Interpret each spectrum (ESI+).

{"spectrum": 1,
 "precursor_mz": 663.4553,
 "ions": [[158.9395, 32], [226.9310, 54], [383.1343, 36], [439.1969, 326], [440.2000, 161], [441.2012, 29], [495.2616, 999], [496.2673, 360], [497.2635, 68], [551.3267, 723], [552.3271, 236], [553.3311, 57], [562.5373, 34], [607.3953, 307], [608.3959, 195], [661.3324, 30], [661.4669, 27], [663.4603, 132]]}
The ion is C42H64O4P+. This scan alone may not settle the call. Eluted at 663 s.

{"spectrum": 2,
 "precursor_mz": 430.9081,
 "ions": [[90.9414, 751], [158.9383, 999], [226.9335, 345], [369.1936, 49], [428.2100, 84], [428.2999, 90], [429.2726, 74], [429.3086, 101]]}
Reads as inorganic or metal-containing ion. Eluted at 722 s.

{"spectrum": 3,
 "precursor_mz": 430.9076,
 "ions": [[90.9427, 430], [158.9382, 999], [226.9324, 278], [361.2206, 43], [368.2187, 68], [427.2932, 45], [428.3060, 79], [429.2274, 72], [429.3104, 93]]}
Reads as inorganic or metal-containing ion. Eluted at 723 s.

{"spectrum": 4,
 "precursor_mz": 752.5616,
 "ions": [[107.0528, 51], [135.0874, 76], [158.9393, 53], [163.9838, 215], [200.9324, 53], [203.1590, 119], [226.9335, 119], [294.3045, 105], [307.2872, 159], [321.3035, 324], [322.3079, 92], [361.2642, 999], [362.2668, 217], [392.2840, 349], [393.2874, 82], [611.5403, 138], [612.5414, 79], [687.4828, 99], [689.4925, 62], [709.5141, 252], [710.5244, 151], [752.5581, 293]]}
Tentatively the lipid PE O-38:5 (C43H78NO7P, [M+H]+). Eluted at 732 s.
Annotated peaks: 611.5403 C41H71O3+; 689.4925 C41H70O6P+ (C2H9NO lost); 709.5141 C41H74O7P+ (C2H5N lost); 710.5244 C41H75O7P+•; 752.5581 C43H79NO7P+ precursor

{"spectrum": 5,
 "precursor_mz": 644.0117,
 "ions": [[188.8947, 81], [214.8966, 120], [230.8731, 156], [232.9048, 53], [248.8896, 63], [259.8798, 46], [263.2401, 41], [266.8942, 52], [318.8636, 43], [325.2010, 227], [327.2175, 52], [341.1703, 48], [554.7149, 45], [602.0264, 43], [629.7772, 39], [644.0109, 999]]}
Reads as inorganic or metal-containing ion. Eluted at 745 s.

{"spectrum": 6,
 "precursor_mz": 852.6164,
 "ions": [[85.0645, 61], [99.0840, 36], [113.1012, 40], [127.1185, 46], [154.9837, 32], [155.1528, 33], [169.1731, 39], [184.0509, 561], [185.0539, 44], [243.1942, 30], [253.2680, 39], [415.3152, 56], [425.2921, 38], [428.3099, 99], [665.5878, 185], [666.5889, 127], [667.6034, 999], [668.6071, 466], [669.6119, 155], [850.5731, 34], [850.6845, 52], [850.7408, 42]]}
Best ion formula, uncertain: C48H87NO9P+. Eluted at 578 s.
Annotated peaks: 85.0645 C5H9O+; 665.5878 C45H77O3+; 667.6034 C45H79O3+

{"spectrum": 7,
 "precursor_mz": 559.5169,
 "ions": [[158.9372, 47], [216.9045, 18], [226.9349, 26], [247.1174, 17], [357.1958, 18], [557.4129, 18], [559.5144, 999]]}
Reads as inorganic or metal-containing ion. Eluted at 707 s.

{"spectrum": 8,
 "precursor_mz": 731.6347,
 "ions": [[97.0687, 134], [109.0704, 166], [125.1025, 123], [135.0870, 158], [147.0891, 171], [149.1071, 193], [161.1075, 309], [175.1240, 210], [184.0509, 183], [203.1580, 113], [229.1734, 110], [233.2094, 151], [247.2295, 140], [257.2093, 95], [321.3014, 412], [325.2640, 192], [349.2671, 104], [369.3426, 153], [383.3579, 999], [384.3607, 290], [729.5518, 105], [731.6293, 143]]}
Small ions: 161.1075 C10H13N2+, 149.1071 C9H13N2+. Eluted at 618 s.

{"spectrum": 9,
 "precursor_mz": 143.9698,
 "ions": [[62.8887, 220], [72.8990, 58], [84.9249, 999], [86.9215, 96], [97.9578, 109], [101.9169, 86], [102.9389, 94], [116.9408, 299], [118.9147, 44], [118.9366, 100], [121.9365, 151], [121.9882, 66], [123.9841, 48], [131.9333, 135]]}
Reads as inorganic or metal-containing ion. Eluted at 740 s.

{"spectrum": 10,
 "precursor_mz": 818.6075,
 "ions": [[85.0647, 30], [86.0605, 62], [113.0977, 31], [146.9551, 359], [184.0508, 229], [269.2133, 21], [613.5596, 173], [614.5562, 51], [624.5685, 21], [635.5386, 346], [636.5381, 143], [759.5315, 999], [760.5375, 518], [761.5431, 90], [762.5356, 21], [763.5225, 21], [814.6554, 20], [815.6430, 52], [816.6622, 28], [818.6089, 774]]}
Losses from the precursor: C3H9N to 759.5315. Small ions: 86.0605 C4H8NO+. Eluted at 603 s.

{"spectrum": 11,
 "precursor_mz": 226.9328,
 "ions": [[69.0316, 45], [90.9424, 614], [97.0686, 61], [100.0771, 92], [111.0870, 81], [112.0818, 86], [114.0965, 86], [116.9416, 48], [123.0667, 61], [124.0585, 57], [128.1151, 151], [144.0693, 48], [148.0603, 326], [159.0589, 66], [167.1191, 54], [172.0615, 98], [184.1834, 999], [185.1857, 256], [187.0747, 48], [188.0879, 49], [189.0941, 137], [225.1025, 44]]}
Reads as inorganic or metal-containing ion. This scan alone may not settle the call. Eluted at 733 s.

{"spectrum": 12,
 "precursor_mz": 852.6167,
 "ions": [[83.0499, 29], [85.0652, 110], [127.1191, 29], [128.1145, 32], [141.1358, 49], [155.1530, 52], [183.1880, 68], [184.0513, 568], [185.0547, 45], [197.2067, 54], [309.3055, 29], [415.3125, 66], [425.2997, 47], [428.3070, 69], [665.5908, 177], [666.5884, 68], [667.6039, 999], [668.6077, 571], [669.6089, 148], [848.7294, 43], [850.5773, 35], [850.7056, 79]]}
Best ion formula, uncertain: C48H87NO9P+. Eluted at 583 s.
Annotated peaks: 85.0652 C5H9O+; 667.6039 C45H79O3+; 668.6077 C45H80O3+•

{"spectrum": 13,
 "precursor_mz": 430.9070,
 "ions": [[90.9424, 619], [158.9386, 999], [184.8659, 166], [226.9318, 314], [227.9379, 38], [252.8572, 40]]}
Reads as inorganic or metal-containing ion. Eluted at 734 s.

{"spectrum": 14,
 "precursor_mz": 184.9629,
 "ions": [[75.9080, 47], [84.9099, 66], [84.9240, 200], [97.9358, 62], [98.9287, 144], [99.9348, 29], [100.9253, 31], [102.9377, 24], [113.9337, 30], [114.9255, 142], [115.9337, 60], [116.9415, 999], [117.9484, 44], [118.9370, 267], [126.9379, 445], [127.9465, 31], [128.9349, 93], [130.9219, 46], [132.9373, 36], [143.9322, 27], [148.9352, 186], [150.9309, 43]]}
Reads as inorganic or metal-containing ion. Eluted at 738 s.

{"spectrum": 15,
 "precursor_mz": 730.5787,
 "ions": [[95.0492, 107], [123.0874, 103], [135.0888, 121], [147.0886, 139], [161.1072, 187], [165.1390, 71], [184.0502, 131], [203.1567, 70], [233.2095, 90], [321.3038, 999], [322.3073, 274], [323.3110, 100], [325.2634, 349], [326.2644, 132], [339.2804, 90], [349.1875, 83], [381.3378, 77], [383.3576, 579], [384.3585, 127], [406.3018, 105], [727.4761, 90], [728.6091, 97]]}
Small ions: 165.1390 C10H17N2+, 161.1072 C10H13N2+, 95.0492 C6H7O+. Eluted at 597 s.

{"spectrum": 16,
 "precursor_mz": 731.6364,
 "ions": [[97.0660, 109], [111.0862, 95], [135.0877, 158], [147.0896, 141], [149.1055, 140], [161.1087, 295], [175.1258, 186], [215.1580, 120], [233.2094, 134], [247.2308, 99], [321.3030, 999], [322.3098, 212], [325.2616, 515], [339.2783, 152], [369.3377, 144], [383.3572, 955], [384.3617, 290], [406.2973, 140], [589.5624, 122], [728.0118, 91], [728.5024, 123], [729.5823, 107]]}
No annotation. Eluted at 608 s.

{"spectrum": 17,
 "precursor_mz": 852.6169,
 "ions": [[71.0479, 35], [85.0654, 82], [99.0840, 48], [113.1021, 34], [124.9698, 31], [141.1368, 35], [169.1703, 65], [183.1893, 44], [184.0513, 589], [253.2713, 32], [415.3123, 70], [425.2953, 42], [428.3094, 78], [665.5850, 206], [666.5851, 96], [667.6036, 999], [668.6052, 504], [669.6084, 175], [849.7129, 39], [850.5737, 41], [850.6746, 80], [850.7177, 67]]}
Best ion formula, uncertain: C48H87NO9P+. Eluted at 581 s.
Annotated peaks: 85.0654 C5H9O+; 667.6036 C45H79O3+

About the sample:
Mass spectrometer: maXis
Run details: method: C18 reverse phase, ESI positive, maXis; run type: blank
Dataset: Sarcophyton coral samples from Palau
